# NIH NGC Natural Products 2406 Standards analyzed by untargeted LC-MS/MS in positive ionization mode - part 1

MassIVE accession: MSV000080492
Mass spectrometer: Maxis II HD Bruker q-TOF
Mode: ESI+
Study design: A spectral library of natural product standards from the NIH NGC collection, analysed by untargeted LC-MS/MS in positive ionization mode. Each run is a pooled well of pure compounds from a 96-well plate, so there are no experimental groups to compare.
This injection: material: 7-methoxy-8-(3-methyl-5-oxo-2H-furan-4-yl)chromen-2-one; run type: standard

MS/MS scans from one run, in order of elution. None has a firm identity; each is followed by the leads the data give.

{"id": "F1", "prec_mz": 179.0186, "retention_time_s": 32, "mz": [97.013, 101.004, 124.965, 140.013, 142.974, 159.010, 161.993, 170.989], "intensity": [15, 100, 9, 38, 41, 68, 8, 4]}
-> Tentative composition C4H12NaO2S2+. A better scan would help confirm this. Much of the strong signal is not assigned to this ion.

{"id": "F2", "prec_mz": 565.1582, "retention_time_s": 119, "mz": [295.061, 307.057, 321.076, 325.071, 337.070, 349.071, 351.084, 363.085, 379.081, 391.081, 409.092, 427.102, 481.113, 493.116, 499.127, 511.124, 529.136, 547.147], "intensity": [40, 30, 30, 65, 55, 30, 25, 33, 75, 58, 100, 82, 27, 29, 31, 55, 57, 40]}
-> The ion is C26H29O14+. Class: Flavonoids. (p = 1.00).
Peak assignments: 295.061 C17H11O5+; 321.076 C19H13O5+; 325.071 C18H13O6+; 337.070 C19H13O6+; 351.084 C20H15O6+; 427.102 C22H19O9+; 481.113 C25H21O10+; 493.116 C26H21O10+; 499.127 C25H23O11+; 511.124 C26H23O11+; 529.136 C26H25O12+; 547.147 C26H27O13+

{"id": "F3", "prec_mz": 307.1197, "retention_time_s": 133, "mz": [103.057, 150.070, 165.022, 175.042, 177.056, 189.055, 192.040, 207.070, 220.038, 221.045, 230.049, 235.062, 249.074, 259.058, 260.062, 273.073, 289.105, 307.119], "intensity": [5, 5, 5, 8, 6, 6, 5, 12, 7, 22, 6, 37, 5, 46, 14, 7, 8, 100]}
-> [M+H]+ of C16H18O6; best candidate, uncertain: Cimifugin, COc1c2c(cc3oc(CO)cc(=O)c13)OC(C(C)(C)O)C2. Class: Benzopyrans. (p = 0.51).
Possible structures for C16H18O6 [M+H]+ (probability): Cimifugin, COc1c2c(cc3oc(CO)cc(=O)c13)OC(C(C)(C)O)C2 51%; COCc1cc(=O)c2c(O)c3c(cc2o1)OC(C(C)(C)O)C3 5%; not listed 44%
Peak assignments: 177.056 C10H9O3+; 189.055 C11H9O3+; 221.045 C11H9O5+; 235.062 C12H11O5+; 249.074 C13H13O5+; 259.058 C14H11O5+; 273.073 C15H13O5+; 289.105 C16H17O5+; 307.119 precursor

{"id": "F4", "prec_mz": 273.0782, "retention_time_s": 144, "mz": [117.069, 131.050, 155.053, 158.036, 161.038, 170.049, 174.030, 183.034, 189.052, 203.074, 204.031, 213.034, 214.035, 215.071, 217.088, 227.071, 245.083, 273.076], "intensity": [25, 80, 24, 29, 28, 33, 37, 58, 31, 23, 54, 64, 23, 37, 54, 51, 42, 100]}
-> Likely formula C15H12O5 ([M+H]+, ion C15H13O5+). Much of the strong signal is not assigned to this ion.

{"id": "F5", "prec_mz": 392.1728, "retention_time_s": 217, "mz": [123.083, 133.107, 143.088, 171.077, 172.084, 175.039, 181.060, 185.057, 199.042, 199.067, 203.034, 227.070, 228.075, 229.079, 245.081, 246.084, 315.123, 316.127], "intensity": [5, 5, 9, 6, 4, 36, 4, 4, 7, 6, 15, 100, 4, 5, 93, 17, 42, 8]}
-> Likely formula C20H22O7 ([M+NH4]+, ion C20H26NO7+). (p = 0.83).
Possible structures for C20H22O7 [M+NH4]+ (probability): Hyuganin D, CC(=O)OC1C(OC(=O)C(C)C)c2c(ccc3ccc(=O)oc23)OC1(C)C 15%; CC(=O)OC1c2c(ccc3ccc(=O)oc23)OC(C)(C)C1OC(=O)C(C)C 5%; not listed 80%
Peak assignments: 175.039 C10H7O3+; 203.034 C11H7O4+; 227.070 C14H11O3+; 245.081 C14H13O4+; 315.123 C18H19O5+

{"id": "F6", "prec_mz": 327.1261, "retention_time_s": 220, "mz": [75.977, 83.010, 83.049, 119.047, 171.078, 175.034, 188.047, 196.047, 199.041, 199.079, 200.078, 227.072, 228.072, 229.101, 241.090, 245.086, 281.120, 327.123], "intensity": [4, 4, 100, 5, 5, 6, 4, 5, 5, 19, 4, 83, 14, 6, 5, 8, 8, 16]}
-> Tentative composition C19H19O5+. A better scan would help confirm this. (p = 0.60).
Peak assignments: 83.049 C5H7O+; 119.047 C8H7O+; 199.041 C12H7O3+; 227.072 C14H11O3+; 229.101 C18H13+; 281.120 C18H17O3+; 327.123 precursor

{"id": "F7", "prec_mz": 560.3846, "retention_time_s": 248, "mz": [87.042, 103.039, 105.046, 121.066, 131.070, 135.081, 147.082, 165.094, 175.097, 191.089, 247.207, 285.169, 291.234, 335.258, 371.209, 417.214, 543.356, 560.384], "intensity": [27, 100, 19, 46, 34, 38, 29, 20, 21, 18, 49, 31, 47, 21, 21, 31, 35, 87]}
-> Tentatively CCCCCCCCCc1ccc(OCCOCCOCCOCCOCCOCCOCC(=O)O)cc1 or a related isomer (C29H50O9, [M+NH4]+). (p = 0.52).
Possible structures for C29H50O9 [M+NH4]+ (probability): CCCCCCCCCc1ccc(OCCOCCOCCOCCOCCOCCOCC(=O)O)cc1 27%; CCC(C)CCC(CC)c1ccc(OCCOCCOCCOCCOCCOCCOCC(=O)O)cc1 10%; CCCCCCC(C)(C)c1ccc(OCCOCCOCCOCCOCCOCCOCC(=O)O)cc1 (in silico) 3%; not listed 60%
Peak assignments: 87.042 C4H7O2+; 103.039 C4H7O3+; 121.066 C8H9O+; 131.070 C6H11O3+; 135.081 C9H11O+; 175.097 C8H15O4+; 247.207 C17H27O+; 285.169 C15H25O5+; 291.234 C19H31O2+; 335.258 C21H35O3+; 371.209 C19H31O7+; 417.214 C20H33O9+; 543.356 C29H51O9+; 560.384 precursor

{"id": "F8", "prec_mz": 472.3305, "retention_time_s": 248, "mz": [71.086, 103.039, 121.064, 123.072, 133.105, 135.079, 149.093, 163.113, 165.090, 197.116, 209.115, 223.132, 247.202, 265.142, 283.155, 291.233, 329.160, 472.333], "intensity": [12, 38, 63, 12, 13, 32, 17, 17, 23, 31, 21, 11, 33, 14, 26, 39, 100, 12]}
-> Tentatively CCCCCCCCCc1ccc(OCCOCCOCCOCCOCC(=O)O)cc1 or a related isomer (C25H42O7, [M+NH4]+). A better scan would help confirm this. (p = 0.51).
Possible structures for C25H42O7 [M+NH4]+ (probability): CCCCCCCCCc1ccc(OCCOCCOCCOCCOCC(=O)O)cc1 17%; CCC(C)CCC(CC)c1ccc(OCCOCCOCCOCCOCC(=O)O)cc1 8%; CCCCCCC(C)(C)c1ccc(OCCOCCOCCOCCOCC(=O)O)cc1 (in silico) 4%; not listed 71%
Peak assignments: 71.086 C5H11+; 103.039 C4H7O3+; 121.064 C8H9O+; 135.079 C9H11O+; 163.113 C11H15O+; 165.090 C10H13O2+; 197.116 C11H17O3+; 209.115 C12H17O3+; 223.132 C13H19O3+; 283.155 C15H23O5+; 291.233 C19H31O2+; 329.160 C16H25O7+

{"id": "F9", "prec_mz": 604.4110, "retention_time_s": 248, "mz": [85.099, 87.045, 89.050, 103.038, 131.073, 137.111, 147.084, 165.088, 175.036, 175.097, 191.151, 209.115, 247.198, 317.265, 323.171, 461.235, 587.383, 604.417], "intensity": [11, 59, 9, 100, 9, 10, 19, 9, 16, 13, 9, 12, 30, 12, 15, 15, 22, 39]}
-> Tentative composition C31H58NO10+. A better scan would help confirm this. (p = 0.77).
Possible structures for C31H54O10 [M+NH4]+ (probability): CCCCCCCCCc1ccc(OCCOCCOCCOCCOCCOCCOCCOCC(=O)O)cc1 10%; not listed 90%
Peak assignments: 87.045 C4H7O2+; 103.038 C4H7O3+; 175.097 C8H15O4+; 209.115 C12H17O3+; 323.171 C14H27O8+; 461.235 C22H37O10+; 587.383 C31H55O10+

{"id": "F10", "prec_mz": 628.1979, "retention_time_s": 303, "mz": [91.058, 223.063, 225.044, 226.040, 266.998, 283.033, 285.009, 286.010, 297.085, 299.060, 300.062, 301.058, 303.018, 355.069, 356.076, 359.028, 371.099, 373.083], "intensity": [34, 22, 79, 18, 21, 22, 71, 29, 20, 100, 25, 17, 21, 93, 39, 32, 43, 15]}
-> Likely siloxane background ion. (p = 0.95)

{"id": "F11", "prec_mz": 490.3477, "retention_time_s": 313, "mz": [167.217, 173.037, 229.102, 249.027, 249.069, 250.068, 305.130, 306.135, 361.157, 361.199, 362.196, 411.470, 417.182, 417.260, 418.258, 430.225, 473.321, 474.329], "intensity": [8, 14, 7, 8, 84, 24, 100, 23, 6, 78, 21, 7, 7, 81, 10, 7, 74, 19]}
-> Tentative composition C29H49NO3P+. (p = 0.66).
Possible structures for C29H45O3P [M+NH4]+ (probability): CC(C)(C)c1ccc(OP(C)(=O)Oc2ccc(C(C)(C)C)cc2C(C)(C)C)c(C(C)(C)C)c1 28%; bis(2,4-ditert-butylphenyl) methyl phosphite, COP(Oc1ccc(C(C)(C)C)cc1C(C)(C)C)Oc1ccc(C(C)(C)C)cc1C(C)(C)C 14%; Cc1cc(C(C)(C)C)c(OP(O)Oc2ccc(C(C)(C)C)cc2C(C)(C)C)c(C(C)(C)C)c1 5%; not listed 53%
Peak assignments: 229.102 C18H13+; 305.130 C17H22O3P+; 417.260 C25H38O3P+; 473.321 C29H46O3P+

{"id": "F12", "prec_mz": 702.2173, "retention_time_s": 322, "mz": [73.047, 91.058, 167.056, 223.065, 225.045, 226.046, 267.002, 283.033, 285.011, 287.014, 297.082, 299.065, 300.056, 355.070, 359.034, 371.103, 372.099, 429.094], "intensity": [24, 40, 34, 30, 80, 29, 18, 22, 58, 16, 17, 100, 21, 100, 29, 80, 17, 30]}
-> Likely siloxane background ion. (p = 0.95)

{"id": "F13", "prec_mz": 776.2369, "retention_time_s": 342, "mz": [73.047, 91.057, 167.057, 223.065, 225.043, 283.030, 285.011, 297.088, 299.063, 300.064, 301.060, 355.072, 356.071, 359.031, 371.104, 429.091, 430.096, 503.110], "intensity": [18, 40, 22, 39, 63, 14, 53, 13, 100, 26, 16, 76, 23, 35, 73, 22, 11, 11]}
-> Likely siloxane background ion. A better scan would help confirm this. (p = 0.92)

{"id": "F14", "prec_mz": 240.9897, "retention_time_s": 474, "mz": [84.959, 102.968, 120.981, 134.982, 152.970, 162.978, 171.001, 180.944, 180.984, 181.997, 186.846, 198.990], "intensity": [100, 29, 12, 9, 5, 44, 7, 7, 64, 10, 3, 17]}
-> Likely inorganic or metal-containing ion. (p = 0.80)

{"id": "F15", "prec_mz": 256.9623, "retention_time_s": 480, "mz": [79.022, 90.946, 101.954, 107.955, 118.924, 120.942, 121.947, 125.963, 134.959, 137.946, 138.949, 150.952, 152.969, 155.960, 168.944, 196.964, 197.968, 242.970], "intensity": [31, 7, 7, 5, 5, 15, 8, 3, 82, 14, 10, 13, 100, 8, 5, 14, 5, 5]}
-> Likely inorganic or metal-containing ion. (p = 0.80)
